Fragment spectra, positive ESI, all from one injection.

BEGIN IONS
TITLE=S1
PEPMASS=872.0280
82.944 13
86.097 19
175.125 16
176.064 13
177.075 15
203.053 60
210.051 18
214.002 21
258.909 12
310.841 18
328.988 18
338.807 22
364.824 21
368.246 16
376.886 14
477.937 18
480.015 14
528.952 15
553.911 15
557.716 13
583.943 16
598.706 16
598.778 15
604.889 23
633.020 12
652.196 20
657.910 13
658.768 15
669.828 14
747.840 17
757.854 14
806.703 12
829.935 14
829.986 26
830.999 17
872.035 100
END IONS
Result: Losses from the precursor: C3H6 to 829.986. Fragments with one fitting formula: 86.097 C5H12N+. Commonly read as 86.097 (leucine or isoleucine immonium), though other structures fit. Retention time: 0.5 min.

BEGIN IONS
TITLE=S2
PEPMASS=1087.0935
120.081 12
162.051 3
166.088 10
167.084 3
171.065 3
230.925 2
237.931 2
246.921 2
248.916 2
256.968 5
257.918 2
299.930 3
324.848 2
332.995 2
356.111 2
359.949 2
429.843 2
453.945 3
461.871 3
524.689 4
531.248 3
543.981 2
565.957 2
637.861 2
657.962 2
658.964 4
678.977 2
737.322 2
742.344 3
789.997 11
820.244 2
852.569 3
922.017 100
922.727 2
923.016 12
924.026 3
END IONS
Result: Fragments with one fitting formula: 166.088 C9H12NO2+, 120.081 C8H10N+. Retention time: 0.7 min.

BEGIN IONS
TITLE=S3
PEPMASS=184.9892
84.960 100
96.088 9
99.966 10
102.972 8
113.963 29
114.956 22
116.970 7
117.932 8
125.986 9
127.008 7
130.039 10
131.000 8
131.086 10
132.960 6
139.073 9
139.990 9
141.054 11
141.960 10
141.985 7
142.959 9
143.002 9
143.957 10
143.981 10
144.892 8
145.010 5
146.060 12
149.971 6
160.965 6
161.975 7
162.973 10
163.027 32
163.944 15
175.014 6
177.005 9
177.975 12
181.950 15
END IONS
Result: Likely inorganic or metal-containing ion. (p = 0.65). Retention time: 1.0 min.

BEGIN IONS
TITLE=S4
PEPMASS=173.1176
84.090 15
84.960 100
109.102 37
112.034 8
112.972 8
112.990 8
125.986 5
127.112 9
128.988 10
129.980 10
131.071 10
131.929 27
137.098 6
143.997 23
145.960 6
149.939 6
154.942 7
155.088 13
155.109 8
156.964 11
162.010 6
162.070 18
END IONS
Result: C9H17O3+; most likely C9H16O3 as [M+H]+. No structure assigned. Much of the strong signal is not assigned to this ion. Retention time: 1.7 min.

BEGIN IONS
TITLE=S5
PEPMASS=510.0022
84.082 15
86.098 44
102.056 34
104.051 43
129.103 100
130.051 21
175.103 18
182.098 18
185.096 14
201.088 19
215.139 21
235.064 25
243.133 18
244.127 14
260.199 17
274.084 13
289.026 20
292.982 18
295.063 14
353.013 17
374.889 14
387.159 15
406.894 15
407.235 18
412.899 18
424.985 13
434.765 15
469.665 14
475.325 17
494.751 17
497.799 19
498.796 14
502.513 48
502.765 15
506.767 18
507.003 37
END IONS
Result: Fragments with one fitting formula: 130.051 C5H8NO3+, 102.056 C4H8NO2+, 86.098 C5H12N+, 84.082 C5H10N+. Commonly read as 86.098 (leucine or isoleucine immonium), 84.082 (lysine or pipecolate immonium), though other structures fit. Retention time: 3.4 min.

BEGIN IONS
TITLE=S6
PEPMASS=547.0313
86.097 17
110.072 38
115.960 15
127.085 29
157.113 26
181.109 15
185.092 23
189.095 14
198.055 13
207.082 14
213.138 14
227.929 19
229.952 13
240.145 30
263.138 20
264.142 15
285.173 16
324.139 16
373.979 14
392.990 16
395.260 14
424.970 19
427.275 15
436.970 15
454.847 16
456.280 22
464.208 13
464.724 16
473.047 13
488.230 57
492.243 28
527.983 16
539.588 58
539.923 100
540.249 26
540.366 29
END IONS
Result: Fragments with one fitting formula: 86.097 C5H12N+. Commonly read as 86.097 (leucine or isoleucine immonium), though other structures fit. Retention time: 3.6 min.

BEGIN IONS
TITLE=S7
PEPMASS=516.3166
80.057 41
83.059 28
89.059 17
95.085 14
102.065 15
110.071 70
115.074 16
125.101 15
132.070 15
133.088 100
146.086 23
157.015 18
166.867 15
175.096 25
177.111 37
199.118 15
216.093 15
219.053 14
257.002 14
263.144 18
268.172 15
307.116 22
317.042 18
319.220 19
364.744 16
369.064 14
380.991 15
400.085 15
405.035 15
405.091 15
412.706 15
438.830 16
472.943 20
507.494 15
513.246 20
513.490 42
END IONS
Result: Fragments with one fitting formula: 110.071 C5H8N3+, 95.085 C7H11+. Commonly read as 110.071 (histidine immonium), though other structures fit. Retention time: 4.3 min.

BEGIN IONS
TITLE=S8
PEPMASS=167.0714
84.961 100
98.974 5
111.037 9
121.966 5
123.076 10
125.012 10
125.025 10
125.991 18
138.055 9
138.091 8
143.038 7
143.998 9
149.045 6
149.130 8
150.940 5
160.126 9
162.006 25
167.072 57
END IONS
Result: Tentative composition C9H11O3+. This scan alone may not settle the call. Much of the strong signal is not assigned to this ion. Retention time: 4.7 min.

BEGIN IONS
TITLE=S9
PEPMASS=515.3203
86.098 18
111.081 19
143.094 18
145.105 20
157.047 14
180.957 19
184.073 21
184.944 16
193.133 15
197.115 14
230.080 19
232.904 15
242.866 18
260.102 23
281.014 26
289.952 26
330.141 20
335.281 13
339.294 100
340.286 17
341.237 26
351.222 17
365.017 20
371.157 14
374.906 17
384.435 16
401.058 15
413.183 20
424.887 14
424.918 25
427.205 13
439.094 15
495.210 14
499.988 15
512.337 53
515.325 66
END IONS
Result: Fragments with one fitting formula: 111.081 C7H11O+, 86.098 C5H12N+. Retention time: 6.0 min.

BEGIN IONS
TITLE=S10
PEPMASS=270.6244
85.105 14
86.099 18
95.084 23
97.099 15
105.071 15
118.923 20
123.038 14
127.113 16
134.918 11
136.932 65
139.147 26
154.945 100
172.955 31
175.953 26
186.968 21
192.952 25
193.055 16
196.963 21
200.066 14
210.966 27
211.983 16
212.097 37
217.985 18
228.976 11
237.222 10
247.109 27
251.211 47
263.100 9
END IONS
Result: Not annotated. Retention time: 7.5 min.

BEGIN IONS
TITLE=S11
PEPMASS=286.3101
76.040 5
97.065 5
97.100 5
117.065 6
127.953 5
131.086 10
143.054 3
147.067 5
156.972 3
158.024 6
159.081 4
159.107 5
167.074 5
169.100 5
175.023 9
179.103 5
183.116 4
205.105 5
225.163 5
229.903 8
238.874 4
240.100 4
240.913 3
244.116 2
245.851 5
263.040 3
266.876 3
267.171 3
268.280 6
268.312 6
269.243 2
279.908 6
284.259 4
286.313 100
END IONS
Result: Fragments with one fitting formula: 76.040 C2H6NO2+. Retention time: 8.3 min.

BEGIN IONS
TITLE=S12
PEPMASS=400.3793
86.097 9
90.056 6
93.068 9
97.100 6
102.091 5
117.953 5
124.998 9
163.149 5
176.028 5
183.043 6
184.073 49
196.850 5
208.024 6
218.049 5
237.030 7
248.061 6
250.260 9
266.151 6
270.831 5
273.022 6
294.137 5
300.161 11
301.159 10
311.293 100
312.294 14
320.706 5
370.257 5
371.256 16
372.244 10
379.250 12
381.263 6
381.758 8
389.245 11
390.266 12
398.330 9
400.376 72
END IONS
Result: Fragments with one fitting formula: 163.149 C12H19+, 90.056 C3H8NO2+, 86.097 C5H12N+. Retention time: 9.2 min.

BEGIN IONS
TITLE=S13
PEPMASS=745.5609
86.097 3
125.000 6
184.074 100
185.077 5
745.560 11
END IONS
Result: Tentative composition C41H79NO8P+. Retention time: 10.8 min.

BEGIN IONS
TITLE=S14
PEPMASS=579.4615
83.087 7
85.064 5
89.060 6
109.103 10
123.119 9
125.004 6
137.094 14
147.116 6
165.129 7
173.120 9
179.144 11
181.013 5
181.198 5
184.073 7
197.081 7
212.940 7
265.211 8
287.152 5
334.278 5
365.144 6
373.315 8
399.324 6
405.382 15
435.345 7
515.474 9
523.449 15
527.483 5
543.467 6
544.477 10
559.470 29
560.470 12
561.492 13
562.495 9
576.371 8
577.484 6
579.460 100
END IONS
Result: Fragments with one fitting formula: 89.060 C4H9O2+, 83.087 C6H11+. Commonly read as 89.060 (polyethylene glycol unit), though other structures fit. Retention time: 12.4 min.

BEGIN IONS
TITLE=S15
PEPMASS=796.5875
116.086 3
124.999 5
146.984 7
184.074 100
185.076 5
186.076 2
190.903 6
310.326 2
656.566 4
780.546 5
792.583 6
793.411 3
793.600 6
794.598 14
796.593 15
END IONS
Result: Tentative composition C45H83NO8P+. Retention time: 14.5 min.
Peak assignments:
- m/z 796.593 C45H83NO8P+ precursor
- m/z 184.074 C5H15NO4P+
- m/z 124.999 C2H6O4P+

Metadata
Source: Homo sapiens
Instrument: maXis 4G
Preparation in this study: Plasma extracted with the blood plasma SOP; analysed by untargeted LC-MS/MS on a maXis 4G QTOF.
Clinical group: healthy
Material: blood plasma
Title: Nobel twin study blood plasma
Tags: blood, serum, twins, NAFLD, Cirrhosis
